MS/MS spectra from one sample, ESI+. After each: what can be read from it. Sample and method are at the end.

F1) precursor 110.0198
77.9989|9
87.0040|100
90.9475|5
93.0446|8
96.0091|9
Probably not a sample metabolite as such: magnesium adduct ion, MgC2H4N3O+. This scan alone may not settle the call. (p = 0.90). tR 7.0 min.

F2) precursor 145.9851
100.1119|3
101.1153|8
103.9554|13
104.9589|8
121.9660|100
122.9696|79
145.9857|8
Likely inorganic or metal-containing ion. (p = 0.80). tR 7.3 min.

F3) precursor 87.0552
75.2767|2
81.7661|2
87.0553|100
Ion formula probably C3H7N2O+. This scan alone may not settle the call. tR 7.2 min.

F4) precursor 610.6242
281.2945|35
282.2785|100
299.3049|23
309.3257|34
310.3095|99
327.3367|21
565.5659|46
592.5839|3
Mass differences fit C2H7N to 565.5659. Tentative formulas, best first: C38H80N3O2+, score 0.34. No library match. tR 7.9 min.

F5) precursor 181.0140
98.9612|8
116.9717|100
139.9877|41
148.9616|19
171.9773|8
Likely inorganic or metal-containing ion. (p = 0.80). tR 7.9 min.

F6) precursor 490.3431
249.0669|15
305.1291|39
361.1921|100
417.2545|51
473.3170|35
Ion formula probably C29H49NO3P+. (p = 0.78). tR 7.3 min.
Peak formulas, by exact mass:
249.0669 = C13H14O3P+
305.1291 = C17H22O3P+
361.1921 = C21H30O3P+
417.2545 = C25H38O3P+ (loss of C4H11N)
473.3170 = C29H46O3P+ (loss of NH3)
Candidates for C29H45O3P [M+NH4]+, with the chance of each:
bis(2,4-ditert-butylphenyl) methyl phosphite, COP(Oc1ccc(C(C)(C)C)cc1C(C)(C)C)Oc1ccc(C(C)(C)C)cc1C(C)(C)C: 30%
CC(C)(C)c1ccc(OP(C)(=O)Oc2ccc(C(C)(C)C)cc2C(C)(C)C)c(C(C)(C)C)c1: 11%
not listed: 59%

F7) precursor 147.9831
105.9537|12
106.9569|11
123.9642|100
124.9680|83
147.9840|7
Likely inorganic or metal-containing ion. (p = 0.80). tR 7.1 min.

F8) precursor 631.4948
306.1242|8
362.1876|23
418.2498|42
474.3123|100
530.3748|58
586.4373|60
Mass differences fit C2H7N to 586.4373. Tentative formulas, best first: C40H68KN2O+, score 0.09. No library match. tR 8.2 min.

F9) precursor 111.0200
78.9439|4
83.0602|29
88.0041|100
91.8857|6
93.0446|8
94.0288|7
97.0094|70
Ion formula probably C2H8O3P+. This scan alone may not settle the call. tR 7.3 min.

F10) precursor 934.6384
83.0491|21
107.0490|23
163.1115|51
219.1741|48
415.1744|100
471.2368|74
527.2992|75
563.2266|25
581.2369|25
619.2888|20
[M+NH4]+ of C56H84O10, probably CC(C)(C)c1cc(CCC(=O)OCC(CO)(COC(=O)CCc2cc(C(C)(C)C)c(O)c(C(C)(C)C)c2)COC(=O)CCc2cc(C(C)(C)C)c(O)c(C(C)(C)C)c2)cc(C(C)(C)C)c1O. (p = 0.75). tR 7.5 min.
Peak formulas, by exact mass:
83.0491 = C5H7O+
107.0490 = C7H7O+ hydroxybenzyl
163.1115 = C11H15O+
219.1741 = C15H23O+
415.1744 = C23H27O7+
471.2368 = C27H35O7+
527.2992 = C31H43O7+
581.2369 = C32H37O10+
Candidates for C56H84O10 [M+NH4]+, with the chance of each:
CC(C)(C)c1cc(CCC(=O)OCC(CO)(COC(=O)CCc2cc(C(C)(C)C)c(O)c(C(C)(C)C)c2)COC(=O)CCc2cc(C(C)(C)C)c(O)c(C(C)(C)C)c2)cc(C(C)(C)C)c1O: 75%
not listed: 25%

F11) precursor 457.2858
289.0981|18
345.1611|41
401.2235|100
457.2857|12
Likely formula C28H41O3P ([M+H]+, ion C28H42O3P+). (p = 0.71). tR 7.0 min.
Peak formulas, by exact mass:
289.0981 = C16H18O3P+
345.1611 = C20H26O3P+
401.2235 = C24H34O3P+ (loss of C4H8)
457.2857 = C28H42O3P+ (precursor)
Candidates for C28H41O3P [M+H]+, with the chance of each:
CC(C)(C)c1cc(C(C)(C)C)c2op(O)oc3c(C(C)(C)C)cc(C(C)(C)C)cc3c2c1: 27%
not listed: 73%

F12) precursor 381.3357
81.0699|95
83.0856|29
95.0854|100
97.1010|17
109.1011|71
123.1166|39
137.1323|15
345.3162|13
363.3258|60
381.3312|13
A weak lead: FA 24:1;O2, C24H46O4, [M+H-H2O]+. (p = 0.67). tR 6.9 min.
Peak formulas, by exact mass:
81.0699 = C6H9+
83.0856 = C6H11+
95.0854 = C7H11+
97.1010 = C7H13+
109.1011 = C8H13+
123.1166 = C9H15+
137.1323 = C10H17+
345.3162 = C24H41O+ (loss of 2 H2O)
363.3258 = C24H43O2+ (loss of H2O)
381.3312 = C24H45O3+ (precursor)

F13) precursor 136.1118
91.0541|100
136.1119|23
Composition C9H14N+; not identified further. Likely class: Benzene and substituted derivatives. This scan alone may not settle the call. (p = 0.98). tR 6.9 min.
Peak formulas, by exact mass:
91.0541 = C7H7+ (loss of C2H7N)
136.1119 = C9H14N+ (precursor)

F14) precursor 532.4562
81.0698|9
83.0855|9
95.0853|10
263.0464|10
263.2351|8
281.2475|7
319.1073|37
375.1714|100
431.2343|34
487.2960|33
Ion formula probably C30H62NO6+. Another ion of the same compound would help confirm this. Much of the strong signal is not assigned to this ion. tR 7.2 min.

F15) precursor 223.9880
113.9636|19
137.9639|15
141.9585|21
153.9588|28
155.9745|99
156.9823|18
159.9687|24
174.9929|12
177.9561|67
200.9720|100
Likely inorganic or metal-containing ion. (p = 0.80). tR 7.2 min.

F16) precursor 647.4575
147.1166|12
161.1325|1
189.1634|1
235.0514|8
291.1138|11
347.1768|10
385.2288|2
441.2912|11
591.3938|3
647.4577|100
Tentatively Irgafos 168, CC(C)(C)c1ccc(OP(Oc2ccc(C(C)(C)C)cc2C(C)(C)C)Oc2ccc(C(C)(C)C)cc2C(C)(C)C)c(C(C)(C)C)c1 (C42H63O3P, [M+H]+). (p = 0.62). tR 7.7 min.
Peak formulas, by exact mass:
147.1166 = C11H15+
161.1325 = C12H17+
189.1634 = C14H21+
235.0514 = C12H12O3P+
291.1138 = C16H20O3P+
347.1768 = C20H28O3P+
591.3938 = C38H56O3P+ (loss of C4H8)
647.4577 = C42H64O3P+ (precursor)
Candidates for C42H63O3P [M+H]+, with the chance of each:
Irgafos 168, CC(C)(C)c1ccc(OP(Oc2ccc(C(C)(C)C)cc2C(C)(C)C)Oc2ccc(C(C)(C)C)cc2C(C)(C)C)c(C(C)(C)C)c1: 62%
tris(3,5-ditert-butylphenyl) phosphite, CC(C)(C)c1cc(OP(Oc2cc(C(C)(C)C)cc(C(C)(C)C)c2)Oc2cc(C(C)(C)C)cc(C(C)(C)C)c2)cc(C(C)(C)C)c1: 4%
not listed: 34%

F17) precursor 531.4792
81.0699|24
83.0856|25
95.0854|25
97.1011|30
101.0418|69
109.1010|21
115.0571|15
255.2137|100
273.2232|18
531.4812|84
By mass alone: 109.1010 C8H13+, 97.1011 C7H13+, 95.0854 C7H11+, 83.0856 C6H11+, 81.0699 C6H9+. Tentative formulas, best first: C32H67O3S+, score 0.33. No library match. tR 7.1 min.

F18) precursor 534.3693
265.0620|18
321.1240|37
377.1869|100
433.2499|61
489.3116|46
Mass differences fit C2H7N to 489.3116. Tentative formulas, best first: C31H53NO4P+, score 0.42. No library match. tR 7.4 min.

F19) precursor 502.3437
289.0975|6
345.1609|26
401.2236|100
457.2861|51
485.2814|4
Mass differences fit C2H7N to 457.2861. Tentative formulas, best first: C30H49NO3P+, score 0.17. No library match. tR 7.0 min.

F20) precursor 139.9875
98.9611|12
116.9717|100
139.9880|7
Likely inorganic or metal-containing ion. (p = 0.80). tR 8.1 min.

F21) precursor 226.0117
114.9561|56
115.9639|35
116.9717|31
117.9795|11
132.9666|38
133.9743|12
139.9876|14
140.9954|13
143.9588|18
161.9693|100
Likely inorganic or metal-containing ion. (p = 0.80). tR 7.7 min.

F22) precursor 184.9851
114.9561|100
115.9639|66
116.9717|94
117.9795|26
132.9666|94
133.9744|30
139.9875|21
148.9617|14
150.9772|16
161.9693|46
Likely inorganic or metal-containing ion. (p = 0.80). tR 7.8 min.

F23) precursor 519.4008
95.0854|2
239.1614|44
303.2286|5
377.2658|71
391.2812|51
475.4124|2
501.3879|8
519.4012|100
Likely formula C30H56O5 ([M+Na]+, ion C30H56NaO5+). Another ion of the same compound would help confirm this. (p = 0.90). tR 7.2 min.
Peak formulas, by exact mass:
239.1614 = C12H24NaO3+
303.2286 = C18H32NaO2+
377.2658 = C21H38NaO4+
391.2812 = C22H40NaO4+
519.4012 = C30H56NaO5+ (precursor)

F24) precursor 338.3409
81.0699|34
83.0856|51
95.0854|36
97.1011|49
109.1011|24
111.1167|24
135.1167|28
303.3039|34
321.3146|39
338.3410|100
Likely formula C22H43NO ([M+H]+, ion C22H44NO+). (p = 0.98). tR 7.3 min.
Peak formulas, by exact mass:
81.0699 = C6H9+
83.0856 = C6H11+
95.0854 = C7H11+
97.1011 = C7H13+
109.1011 = C8H13+
111.1167 = C8H15+
135.1167 = C10H15+
303.3039 = C22H39+ (loss of H2O + NH3)
321.3146 = C22H41O+ (loss of NH3)
338.3410 = C22H44NO+ (precursor)

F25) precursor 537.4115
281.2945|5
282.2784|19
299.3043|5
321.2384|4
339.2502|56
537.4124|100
Ion formula probably C30H58NaO6+. (p = 0.50). tR 6.9 min.
Peak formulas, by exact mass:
321.2384 = C18H34NaO3+
339.2502 = C18H36NaO4+
537.4124 = C30H58NaO6+ (precursor)

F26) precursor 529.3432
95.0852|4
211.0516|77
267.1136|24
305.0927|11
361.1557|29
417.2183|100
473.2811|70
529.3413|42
Ion formula probably C32H50O4P+. (p = 0.52). tR 7.2 min.
Peak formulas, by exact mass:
211.0516 = C10H12O3P+
267.1136 = C14H20O3P+
305.0927 = C16H18O4P+
361.1557 = C20H26O4P+
417.2183 = C24H34O4P+
473.2811 = C28H42O4P+ (loss of C4H8)
529.3413 = C32H50O4P+ (precursor)

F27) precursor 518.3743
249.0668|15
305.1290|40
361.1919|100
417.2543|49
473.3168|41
Mass differences fit C2H7N to 473.3168. Tentative formulas, best first: C31H53NO3P+, score 0.23. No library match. tR 7.3 min.

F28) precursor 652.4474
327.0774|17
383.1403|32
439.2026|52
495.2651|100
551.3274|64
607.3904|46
Mass differences fit C2H7N to 607.3904. Tentative formulas, best first: C40H63NO4P+, score 0.21. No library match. tR 8.1 min.

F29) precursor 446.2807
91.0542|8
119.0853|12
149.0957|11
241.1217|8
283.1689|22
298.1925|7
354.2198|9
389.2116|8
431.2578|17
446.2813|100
Tentatively Strepthonium A, CC(C)(C)CC(C)(C)c1ccc(OCCOCC[N+](C)(C)Cc2ccccc2)c(Cl)c1 (C27H41ClNO2, [M]+). This scan alone may not settle the call. (p = 0.50). tR 7.0 min.
Peak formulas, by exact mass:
91.0542 = C7H7+
119.0853 = C9H11+
149.0957 = C10H13O+
241.1217 = C16H17O2+
283.1689 = C19H23O2+
298.1925 = C17H29ClNO+
354.2198 = C20H33ClNO2+ (loss of C7H8)
389.2116 = C23H32ClNO2+•
431.2578 = C26H38ClNO2+•
446.2813 = C27H41ClNO2+ (precursor)
Candidates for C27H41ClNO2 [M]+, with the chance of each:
Strepthonium A, CC(C)(C)CC(C)(C)c1ccc(OCCOCC[N+](C)(C)Cc2ccccc2)c(Cl)c1: 50%
not listed: 50%

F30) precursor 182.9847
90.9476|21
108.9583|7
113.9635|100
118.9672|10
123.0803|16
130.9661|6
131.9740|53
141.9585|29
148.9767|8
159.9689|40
Likely inorganic or metal-containing ion. (p = 0.80). tR 7.1 min.

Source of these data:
Organism: Homo sapiens
Instrument: Q Exactive
Material: tooth powder
Clinical group: no disease reported
Extract: methanol-water (1:1)
Method: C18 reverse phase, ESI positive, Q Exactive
Dataset: phase2 1000 teeth
Keywords: Teeth, Stains
Repository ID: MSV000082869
